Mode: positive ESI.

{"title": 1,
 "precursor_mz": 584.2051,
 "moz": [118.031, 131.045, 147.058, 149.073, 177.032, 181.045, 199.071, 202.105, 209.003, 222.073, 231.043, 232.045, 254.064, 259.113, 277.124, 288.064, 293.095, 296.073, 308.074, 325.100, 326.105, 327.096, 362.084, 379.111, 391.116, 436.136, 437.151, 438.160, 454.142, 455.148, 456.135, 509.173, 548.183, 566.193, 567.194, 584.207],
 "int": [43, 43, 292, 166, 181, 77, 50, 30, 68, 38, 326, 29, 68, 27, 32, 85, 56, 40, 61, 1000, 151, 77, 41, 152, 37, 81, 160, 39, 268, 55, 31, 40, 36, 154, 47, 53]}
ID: Best ion formula, uncertain: C21H38N5O10S2+. Estimated probability 0.52. It comes off at 1.8 min.
Peak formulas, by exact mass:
  118.031 = C4H8NOS+
  131.045 = C4H7N2O3+
  147.058 = C5H11N2OS+
  149.073 = C5H13N2OS+
  199.071 = C8H11N2O4+
  209.003 = C4H5N2O8+
  293.095 = C14H17N2O3S+
  327.096 = C9H19N4O7S+
  454.142 = C15H28N5O7S2+ (loss of C6H10O3)
  509.173 = C19H33N4O8S2+ (loss of C2H5NO2)
  566.193 = C21H36N5O9S2+ (loss of H2O)
  584.207 = C21H38N5O10S2+ (precursor)

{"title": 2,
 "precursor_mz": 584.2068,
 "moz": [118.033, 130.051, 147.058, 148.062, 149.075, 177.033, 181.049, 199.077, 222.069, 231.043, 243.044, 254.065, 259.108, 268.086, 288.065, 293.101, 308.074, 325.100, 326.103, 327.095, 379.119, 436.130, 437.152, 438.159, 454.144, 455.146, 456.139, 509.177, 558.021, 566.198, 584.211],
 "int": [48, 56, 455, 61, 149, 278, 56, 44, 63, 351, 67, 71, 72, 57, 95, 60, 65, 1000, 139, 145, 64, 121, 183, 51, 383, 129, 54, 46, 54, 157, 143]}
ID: Best ion formula, uncertain: C21H38N5O10S2+. Estimated probability 0.52. It comes off at 1.7 min.
Peak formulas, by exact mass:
  147.058 = C5H11N2OS+
  149.075 = C5H13N2OS+
  181.049 = C9H9O4+
  222.069 = C10H12N3OS+
  259.108 = C14H15N2O3+
  437.152 = C16H29N4O6S2+ (loss of C5H9NO4)
  454.144 = C20H28N3O5S2+ (loss of CH10N2O5)
  456.139 = C14H26N5O10S+ (loss of C7H12S)
  584.211 = C21H38N5O10S2+ (precursor)

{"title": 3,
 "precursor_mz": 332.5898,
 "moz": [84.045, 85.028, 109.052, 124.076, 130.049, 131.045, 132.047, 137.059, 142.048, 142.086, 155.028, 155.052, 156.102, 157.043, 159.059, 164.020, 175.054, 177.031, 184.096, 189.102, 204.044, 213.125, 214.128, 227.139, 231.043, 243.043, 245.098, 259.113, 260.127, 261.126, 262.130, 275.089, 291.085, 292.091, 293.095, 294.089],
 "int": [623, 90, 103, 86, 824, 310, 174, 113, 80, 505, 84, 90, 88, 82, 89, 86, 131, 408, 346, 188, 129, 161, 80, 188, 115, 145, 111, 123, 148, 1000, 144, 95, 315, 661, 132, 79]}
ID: Fragments with one fitting formula: 130.049 C5H8NO3+, 124.076 C7H10NO+, 85.028 C4H5O2+, 84.045 C4H6NO+. It comes off at 0.8 min.

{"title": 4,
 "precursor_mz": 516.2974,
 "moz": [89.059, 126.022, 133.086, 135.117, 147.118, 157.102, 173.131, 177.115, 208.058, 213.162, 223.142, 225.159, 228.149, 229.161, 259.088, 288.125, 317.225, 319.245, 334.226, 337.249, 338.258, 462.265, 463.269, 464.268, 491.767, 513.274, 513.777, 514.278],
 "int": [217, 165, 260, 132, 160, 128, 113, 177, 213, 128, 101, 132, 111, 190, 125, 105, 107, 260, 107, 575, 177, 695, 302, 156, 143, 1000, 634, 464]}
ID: The ion is C26H46NO7S+. A better scan would help confirm this. It comes off at 3.9 min.

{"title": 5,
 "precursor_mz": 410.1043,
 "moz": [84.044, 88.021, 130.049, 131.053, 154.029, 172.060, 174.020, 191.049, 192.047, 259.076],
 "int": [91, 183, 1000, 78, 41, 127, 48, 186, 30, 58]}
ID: Best ion formula, uncertain: C14H24N3O7S2+. Class: Carboxylic acids and derivatives. Estimated probability 0.77. It comes off at 2.2 min.
Structure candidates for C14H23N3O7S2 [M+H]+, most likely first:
  CSCSCC(NC(=O)CCC(NC(C)=O)C(=O)O)C(=O)NCC(=O)O (in silico) (0.12)
  something else (0.88)
Peak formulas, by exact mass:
  84.044 = C4H6NO+
  88.021 = C3H6NS+
  130.049 = C5H8NO3+
  172.060 = C7H10NO4+

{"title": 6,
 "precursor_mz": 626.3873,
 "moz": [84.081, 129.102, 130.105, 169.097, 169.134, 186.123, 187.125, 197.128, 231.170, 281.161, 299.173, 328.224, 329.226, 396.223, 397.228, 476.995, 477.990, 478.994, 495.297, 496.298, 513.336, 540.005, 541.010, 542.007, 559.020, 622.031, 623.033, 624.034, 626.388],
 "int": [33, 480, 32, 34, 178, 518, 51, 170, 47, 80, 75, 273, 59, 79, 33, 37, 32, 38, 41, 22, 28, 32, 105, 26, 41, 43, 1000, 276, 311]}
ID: Ion C29H52N7O8+, likely [M+H]+ of C29H51N7O8; structure open. Estimated probability 0.91. It comes off at 3.1 min.
Peak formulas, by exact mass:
  129.102 = C6H13N2O+
  169.134 = C9H17N2O+
  186.123 = C8H16N3O2+
  197.128 = C10H17N2O2+
  231.170 = C11H23N2O3+
  281.161 = C13H21N4O3+
  328.224 = C17H26N7+
  396.223 = C18H30N5O5+
  495.297 = C28H39N4O4+ (loss of CH13N3O4)
  626.388 = C29H52N7O8+ (precursor)

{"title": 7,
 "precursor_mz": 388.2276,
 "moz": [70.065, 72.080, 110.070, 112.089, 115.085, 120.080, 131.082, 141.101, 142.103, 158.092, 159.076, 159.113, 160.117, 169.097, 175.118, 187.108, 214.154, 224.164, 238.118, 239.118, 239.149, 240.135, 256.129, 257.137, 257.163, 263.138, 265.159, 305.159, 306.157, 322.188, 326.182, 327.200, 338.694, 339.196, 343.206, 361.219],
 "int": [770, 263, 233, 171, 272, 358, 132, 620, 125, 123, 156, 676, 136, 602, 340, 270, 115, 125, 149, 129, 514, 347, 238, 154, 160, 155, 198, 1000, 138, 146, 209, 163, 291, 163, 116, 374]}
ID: Precursor loses CH3NO to 343.206. Fragments with one fitting formula: 169.097 C8H13N2O2+, 159.076 C6H11N2O3+, 158.092 C6H12N3O2+, 120.080 C8H10N+, 110.070 C5H8N3+, 72.080 C4H10N+, 70.065 C4H8N+. It comes off at 3.1 min.

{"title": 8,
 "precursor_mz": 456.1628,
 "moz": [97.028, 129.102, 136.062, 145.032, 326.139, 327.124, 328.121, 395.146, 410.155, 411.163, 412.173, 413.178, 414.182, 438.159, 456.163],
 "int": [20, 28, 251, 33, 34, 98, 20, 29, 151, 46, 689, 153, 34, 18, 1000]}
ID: Ion C20H22N7O6+, likely [M+H]+ of C20H21N7O6; structure open. Class: Carboxylic acids and derivatives. Estimated probability 0.84. It comes off at 1.2 min.
Peak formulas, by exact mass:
  129.102 = C6H13N2O+
  136.062 = C5H6N5+
  395.146 = C19H19N6O4+ (loss of CH3NO2)
  410.155 = C19H20N7O4+ (loss of CH2O2)
  412.173 = C19H22N7O4+ (loss of CO2)
  456.163 = C20H22N7O6+ (precursor)

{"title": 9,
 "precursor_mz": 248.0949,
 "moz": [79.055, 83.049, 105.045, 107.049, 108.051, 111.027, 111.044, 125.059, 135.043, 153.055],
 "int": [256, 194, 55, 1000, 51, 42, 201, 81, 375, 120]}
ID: Best ion formula, uncertain: C10H18NO4S+. Estimated probability 0.77. It comes off at 0.8 min.
Peak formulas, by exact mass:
  79.055 = C6H7+ (loss of C4H11NO4S)
  83.049 = C5H7O+ (loss of C5H11NO3S)
  107.049 = C7H7O+ (loss of C3H11NO3S)
  111.027 = C6H7S+ (loss of C4H11NO4)
  111.044 = C6H7O2+ (loss of C4H11NO2S)
  125.059 = C7H9O2+ (loss of C3H9NO2S)
  135.043 = C8H7O2+ (loss of C2H11NO2S)
  153.055 = C8H9O3+ (loss of C2H9NOS)

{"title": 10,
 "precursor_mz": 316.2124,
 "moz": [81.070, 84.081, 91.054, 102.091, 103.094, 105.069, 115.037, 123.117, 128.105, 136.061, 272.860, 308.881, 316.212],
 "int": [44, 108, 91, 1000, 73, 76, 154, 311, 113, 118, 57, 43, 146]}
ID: Ion C16H30NO5+, likely [M+H]+ of C16H29NO5; structure open. Class: Fatty Acyls. Estimated probability 0.89. It comes off at 2.4 min.
Structure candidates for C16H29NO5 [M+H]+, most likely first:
  COC(=O)CCC(=O)OCCN1C(C)(C)CC(O)CC1(C)C (0.11)
  CC1(C)CC(OC(=O)CCCC(=O)O)CC(C)(C)N1CCO (in silico) (0.03)
  COC(=O)CCC(=O)OC1CC(C)(C)N(CCO)C(C)(C)C1 (in silico) (0.03)
  something else (0.83)
Peak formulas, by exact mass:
  81.070 = C6H9+
  84.081 = C5H10N+
  91.054 = C7H7+
  102.091 = C5H12NO+
  105.069 = C8H9+
  123.117 = C9H15+ (loss of C7H15NO5)
  316.212 = C16H30NO5+ (precursor)

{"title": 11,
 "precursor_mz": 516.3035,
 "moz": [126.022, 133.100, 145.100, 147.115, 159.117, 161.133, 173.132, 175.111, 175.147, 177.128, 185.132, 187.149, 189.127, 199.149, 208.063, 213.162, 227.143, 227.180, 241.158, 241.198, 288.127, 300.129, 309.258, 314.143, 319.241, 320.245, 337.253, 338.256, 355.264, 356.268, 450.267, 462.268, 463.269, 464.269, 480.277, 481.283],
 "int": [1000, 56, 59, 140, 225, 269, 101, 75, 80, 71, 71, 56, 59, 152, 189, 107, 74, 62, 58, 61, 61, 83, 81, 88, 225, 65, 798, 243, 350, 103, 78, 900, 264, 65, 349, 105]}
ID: Fragments with one fitting formula: 173.132 C13H17+, 161.133 C12H17+, 159.117 C12H15+, 145.100 C11H13+, 133.100 C10H13+. It comes off at 4.0 min.

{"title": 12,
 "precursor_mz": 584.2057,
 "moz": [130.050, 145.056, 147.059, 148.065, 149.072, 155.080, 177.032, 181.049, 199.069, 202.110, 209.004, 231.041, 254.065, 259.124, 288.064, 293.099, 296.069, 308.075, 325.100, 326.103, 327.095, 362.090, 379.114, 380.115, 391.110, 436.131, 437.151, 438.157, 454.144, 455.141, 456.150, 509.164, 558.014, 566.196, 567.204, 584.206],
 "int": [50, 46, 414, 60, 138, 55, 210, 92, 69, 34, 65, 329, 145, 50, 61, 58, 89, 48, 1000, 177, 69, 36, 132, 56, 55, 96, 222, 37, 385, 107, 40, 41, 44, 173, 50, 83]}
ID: Best ion formula, uncertain: C21H38N5O10S2+. Estimated probability 0.52. It comes off at 1.7 min.
Peak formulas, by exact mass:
  130.050 = C5H8NO3+
  147.059 = C5H11N2OS+
  155.080 = C7H11N2O2+
  181.049 = C9H9O4+
  259.124 = C6H19N4O7+
  327.095 = C9H19N4O7S+
  379.114 = C18H23N2O3S2+
  454.144 = C20H28N3O5S2+ (loss of CH10N2O5)
  584.206 = C21H38N5O10S2+ (precursor)

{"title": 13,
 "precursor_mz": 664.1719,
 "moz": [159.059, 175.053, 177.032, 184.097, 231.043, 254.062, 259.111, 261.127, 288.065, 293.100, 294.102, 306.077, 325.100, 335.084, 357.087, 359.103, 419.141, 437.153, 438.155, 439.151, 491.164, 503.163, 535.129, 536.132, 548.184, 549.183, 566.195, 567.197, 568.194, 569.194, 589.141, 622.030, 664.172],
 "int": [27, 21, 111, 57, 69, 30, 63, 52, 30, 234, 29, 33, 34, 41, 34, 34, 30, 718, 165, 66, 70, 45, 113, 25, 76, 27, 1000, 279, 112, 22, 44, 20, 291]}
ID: Precursor loses H3PO4 to 566.195, C5H7NO3 to 535.129. It comes off at 0.7 min.

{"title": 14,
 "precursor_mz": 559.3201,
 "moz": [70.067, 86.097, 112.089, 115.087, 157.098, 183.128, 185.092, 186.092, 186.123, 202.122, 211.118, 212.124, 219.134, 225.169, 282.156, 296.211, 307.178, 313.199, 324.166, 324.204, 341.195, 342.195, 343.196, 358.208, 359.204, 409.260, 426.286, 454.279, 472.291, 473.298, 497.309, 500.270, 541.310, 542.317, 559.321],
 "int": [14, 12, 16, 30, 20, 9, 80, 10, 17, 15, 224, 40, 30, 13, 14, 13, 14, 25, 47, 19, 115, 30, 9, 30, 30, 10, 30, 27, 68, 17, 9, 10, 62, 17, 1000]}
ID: Ion C23H43N8O8+, likely [M+H]+ of C23H42N8O8; structure open. Estimated probability 0.74. It comes off at 2.3 min.
Peak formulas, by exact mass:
  86.097 = C5H12N+
  115.087 = C5H11N2O+
  157.098 = C7H13N2O2+
  185.092 = C8H13N2O3+
  186.123 = C8H16N3O2+
  202.122 = C13H16NO+
  211.118 = C9H15N4O2+
  282.156 = C12H20N5O3+
  296.211 = C19H26N3+
  313.199 = C17H29O5+
  324.166 = C14H22N5O4+
  343.196 = C15H27N4O5+
  358.208 = C15H28N5O5+
  359.204 = C14H27N6O5+
  426.286 = C22H34N8O+•
  500.270 = C22H38N5O8+ (loss of CH5N3)
  541.310 = C23H41N8O7+ (loss of H2O)
  559.321 = C23H43N8O8+ (precursor)

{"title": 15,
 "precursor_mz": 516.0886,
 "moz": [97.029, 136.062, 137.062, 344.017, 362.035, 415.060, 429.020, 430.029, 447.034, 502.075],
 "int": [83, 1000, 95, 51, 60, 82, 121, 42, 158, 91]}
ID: [M+H]+ of C14H23N5O12P2; best candidate, uncertain: CC(O)C(O)COP(=O)(O)OP(=O)(O)OCC1OC(n2cnc3c(N)ncnc32)C(O)C1O. Estimated probability 0.50. It comes off at 0.8 min.
Structure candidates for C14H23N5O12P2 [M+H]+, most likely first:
  CC(O)C(O)COP(=O)(O)OP(=O)(O)OCC1OC(n2cnc3c(N)ncnc32)C(O)C1O (0.50)
  something else (0.50)
Peak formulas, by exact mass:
  97.029 = C5H5O2+
  136.062 = C5H6N5+
  344.017 = C11H12N3O6P2+ (loss of C3H12N2O6)
  429.020 = C10H15N4O11P2+ (loss of C4H9NO)
  447.034 = C13H15N5O9P2+•

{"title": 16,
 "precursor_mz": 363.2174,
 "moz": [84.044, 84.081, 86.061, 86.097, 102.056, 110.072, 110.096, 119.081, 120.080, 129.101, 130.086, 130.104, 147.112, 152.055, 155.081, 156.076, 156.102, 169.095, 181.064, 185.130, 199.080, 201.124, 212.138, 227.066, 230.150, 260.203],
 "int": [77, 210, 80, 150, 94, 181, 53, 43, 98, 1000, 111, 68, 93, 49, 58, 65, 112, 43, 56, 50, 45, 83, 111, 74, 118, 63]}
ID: Fragments with one fitting formula: 156.076 C6H10N3O2+, 147.112 C6H15N2O2+, 120.080 C8H10N+, 110.096 C7H12N+, 86.097 C5H12N+, 84.081 C5H10N+, 84.044 C4H6NO+. It comes off at 2.7 min.

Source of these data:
Organism or sample type: Mus musculus
Mass spectrometer: impact
Preparation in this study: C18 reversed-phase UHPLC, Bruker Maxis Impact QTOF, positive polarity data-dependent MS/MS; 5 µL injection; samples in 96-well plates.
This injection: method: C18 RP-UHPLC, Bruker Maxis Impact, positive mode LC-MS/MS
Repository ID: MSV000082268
